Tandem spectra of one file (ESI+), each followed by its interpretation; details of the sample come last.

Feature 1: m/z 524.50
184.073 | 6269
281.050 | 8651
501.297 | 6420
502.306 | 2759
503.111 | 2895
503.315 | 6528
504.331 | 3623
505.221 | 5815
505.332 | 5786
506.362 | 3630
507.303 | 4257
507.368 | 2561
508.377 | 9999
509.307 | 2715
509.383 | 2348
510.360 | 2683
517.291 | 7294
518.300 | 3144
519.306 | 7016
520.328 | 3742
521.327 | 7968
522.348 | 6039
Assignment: Likely siloxane background ion. A better scan would help confirm this. RT 1136 s.

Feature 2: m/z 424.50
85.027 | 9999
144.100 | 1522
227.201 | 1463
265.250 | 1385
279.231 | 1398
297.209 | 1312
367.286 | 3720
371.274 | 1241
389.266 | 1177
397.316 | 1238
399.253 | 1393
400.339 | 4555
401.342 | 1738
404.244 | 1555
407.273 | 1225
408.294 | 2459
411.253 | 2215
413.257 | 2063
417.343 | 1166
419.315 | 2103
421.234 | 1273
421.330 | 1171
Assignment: Likely siloxane background ion. A better scan would help confirm this. RT 1141 s.

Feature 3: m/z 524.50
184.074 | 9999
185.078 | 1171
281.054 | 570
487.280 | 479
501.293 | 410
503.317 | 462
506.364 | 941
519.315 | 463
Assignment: Likely siloxane background ion. A better scan would help confirm this. RT 1145 s.

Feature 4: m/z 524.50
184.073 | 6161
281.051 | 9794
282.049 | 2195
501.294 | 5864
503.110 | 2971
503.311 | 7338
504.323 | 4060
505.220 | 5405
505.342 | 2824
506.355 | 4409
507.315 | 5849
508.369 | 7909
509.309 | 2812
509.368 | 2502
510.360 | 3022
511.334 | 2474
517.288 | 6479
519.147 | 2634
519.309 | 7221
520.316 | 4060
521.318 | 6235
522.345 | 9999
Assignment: Likely siloxane background ion. A better scan would help confirm this. RT 1137 s.

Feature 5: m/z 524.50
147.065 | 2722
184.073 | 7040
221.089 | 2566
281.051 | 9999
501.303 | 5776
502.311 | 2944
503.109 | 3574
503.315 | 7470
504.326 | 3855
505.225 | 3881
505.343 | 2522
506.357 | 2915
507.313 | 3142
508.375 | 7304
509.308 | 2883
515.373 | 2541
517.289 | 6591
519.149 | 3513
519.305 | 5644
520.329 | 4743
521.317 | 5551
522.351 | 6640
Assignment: Likely siloxane background ion. A better scan would help confirm this. RT 1139 s.

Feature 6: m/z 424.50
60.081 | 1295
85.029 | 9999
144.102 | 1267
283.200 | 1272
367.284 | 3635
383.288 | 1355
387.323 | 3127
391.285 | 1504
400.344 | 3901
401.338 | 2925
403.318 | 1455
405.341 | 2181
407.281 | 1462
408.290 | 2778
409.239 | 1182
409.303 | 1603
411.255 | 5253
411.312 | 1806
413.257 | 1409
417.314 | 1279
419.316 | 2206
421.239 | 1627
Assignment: Likely siloxane background ion. A better scan would help confirm this. RT 1143 s.

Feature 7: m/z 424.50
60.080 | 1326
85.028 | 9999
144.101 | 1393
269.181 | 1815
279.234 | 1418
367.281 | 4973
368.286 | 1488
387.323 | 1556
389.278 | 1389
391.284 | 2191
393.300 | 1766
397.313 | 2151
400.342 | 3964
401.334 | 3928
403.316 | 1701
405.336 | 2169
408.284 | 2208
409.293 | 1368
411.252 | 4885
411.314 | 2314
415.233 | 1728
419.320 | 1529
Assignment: Likely siloxane background ion. A better scan would help confirm this. RT 1144 s.

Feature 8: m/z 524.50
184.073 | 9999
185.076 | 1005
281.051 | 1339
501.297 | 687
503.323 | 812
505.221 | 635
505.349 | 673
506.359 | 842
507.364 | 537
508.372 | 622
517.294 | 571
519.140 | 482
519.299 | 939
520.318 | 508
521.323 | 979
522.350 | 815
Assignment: Likely siloxane background ion. A better scan would help confirm this. RT 1142 s.

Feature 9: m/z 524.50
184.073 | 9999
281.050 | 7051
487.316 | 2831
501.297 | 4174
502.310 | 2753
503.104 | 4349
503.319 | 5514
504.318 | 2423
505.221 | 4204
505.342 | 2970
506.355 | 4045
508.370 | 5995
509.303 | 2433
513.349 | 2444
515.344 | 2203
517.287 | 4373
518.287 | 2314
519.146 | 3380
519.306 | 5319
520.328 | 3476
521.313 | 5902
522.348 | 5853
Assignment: Likely siloxane background ion. A better scan would help confirm this. RT 1140 s.

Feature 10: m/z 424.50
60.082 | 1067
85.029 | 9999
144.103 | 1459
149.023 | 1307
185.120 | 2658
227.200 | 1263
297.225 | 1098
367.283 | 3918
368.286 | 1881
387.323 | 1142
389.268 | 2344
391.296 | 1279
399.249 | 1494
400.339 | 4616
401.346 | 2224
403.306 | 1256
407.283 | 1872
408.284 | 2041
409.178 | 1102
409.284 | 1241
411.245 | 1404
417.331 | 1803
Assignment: Likely siloxane background ion. A better scan would help confirm this. RT 1140 s.

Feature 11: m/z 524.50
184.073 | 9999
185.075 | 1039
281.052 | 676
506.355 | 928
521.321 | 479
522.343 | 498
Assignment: Likely siloxane background ion. A better scan would help confirm this. RT 1144 s.

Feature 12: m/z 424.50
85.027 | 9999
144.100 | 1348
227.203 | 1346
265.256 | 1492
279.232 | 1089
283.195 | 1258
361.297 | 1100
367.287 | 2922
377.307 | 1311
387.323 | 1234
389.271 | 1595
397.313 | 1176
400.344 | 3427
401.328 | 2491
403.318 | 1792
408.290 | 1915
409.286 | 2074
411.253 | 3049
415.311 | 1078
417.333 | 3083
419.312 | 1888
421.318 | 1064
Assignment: Likely siloxane background ion. A better scan would help confirm this. RT 1142 s.

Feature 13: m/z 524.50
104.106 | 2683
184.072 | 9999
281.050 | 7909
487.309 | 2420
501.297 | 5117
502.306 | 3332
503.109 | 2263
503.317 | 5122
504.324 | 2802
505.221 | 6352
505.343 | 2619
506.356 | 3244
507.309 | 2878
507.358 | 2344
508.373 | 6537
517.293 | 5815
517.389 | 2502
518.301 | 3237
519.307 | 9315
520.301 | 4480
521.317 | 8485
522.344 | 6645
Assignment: Likely siloxane background ion. A better scan would help confirm this. RT 1140 s.

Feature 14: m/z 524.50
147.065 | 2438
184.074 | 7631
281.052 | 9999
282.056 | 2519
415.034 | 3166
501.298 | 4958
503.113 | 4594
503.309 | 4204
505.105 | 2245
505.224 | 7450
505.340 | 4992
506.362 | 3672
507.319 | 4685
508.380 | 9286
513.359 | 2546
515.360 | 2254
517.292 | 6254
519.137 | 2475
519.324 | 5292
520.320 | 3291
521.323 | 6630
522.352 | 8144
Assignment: Likely siloxane background ion. A better scan would help confirm this. RT 1137 s.

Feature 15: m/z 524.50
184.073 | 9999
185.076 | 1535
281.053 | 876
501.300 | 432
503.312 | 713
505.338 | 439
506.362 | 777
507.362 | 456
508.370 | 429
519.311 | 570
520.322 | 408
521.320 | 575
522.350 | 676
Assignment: Likely siloxane background ion. A better scan would help confirm this. RT 1143 s.

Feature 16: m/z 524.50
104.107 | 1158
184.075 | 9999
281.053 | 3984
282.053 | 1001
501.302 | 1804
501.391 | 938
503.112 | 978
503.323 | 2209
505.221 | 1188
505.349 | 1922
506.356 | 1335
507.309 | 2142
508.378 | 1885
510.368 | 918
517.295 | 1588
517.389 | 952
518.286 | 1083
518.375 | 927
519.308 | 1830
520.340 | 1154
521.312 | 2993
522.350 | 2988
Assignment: Likely siloxane background ion. A better scan would help confirm this. RT 1141 s.

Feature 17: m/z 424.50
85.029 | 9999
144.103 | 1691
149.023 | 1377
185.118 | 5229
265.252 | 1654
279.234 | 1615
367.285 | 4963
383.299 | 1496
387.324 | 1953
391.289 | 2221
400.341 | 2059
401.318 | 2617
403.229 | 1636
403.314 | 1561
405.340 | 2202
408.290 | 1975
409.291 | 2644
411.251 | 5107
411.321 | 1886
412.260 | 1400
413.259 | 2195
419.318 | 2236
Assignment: Likely siloxane background ion. A better scan would help confirm this. RT 1145 s.

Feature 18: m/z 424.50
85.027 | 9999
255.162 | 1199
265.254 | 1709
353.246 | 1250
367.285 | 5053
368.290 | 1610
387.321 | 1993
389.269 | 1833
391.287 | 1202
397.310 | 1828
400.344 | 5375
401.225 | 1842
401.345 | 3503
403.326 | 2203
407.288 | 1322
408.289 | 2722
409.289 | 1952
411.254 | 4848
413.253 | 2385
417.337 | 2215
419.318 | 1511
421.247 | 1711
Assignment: Likely siloxane background ion. A better scan would help confirm this. RT 1142 s.

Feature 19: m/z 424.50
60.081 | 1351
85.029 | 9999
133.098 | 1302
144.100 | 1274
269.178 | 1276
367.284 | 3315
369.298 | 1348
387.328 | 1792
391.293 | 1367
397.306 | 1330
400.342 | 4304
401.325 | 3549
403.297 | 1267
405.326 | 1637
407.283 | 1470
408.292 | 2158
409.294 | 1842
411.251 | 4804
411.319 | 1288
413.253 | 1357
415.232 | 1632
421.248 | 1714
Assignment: Likely siloxane background ion. A better scan would help confirm this. RT 1144 s.

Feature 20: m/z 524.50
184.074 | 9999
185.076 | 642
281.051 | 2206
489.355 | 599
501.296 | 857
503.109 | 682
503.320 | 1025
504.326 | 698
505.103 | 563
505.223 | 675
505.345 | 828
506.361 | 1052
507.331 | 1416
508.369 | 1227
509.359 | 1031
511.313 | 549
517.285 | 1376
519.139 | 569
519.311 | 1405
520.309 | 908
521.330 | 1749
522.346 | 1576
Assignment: Likely siloxane background ion. A better scan would help confirm this. RT 1142 s.

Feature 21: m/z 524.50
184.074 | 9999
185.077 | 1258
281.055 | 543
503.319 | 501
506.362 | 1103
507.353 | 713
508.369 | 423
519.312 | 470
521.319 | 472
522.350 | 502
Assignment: Likely siloxane background ion. A better scan would help confirm this. RT 1144 s.

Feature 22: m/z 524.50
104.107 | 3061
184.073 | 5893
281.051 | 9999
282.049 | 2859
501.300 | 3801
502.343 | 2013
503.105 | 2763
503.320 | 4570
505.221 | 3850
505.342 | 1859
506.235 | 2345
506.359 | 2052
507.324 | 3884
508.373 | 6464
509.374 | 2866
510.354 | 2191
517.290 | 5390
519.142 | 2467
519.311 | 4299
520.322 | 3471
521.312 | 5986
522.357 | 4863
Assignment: Likely siloxane background ion. A better scan would help confirm this. RT 1138 s.

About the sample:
Organism: Homo sapiens
Instrument: TripleTOF 5600+
Study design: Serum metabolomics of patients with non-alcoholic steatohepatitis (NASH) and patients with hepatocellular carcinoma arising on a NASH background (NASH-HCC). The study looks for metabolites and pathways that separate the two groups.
Material: serum
Clinical group: NASH with hepatocellular carcinoma
Method: SWATH positive mode
Project: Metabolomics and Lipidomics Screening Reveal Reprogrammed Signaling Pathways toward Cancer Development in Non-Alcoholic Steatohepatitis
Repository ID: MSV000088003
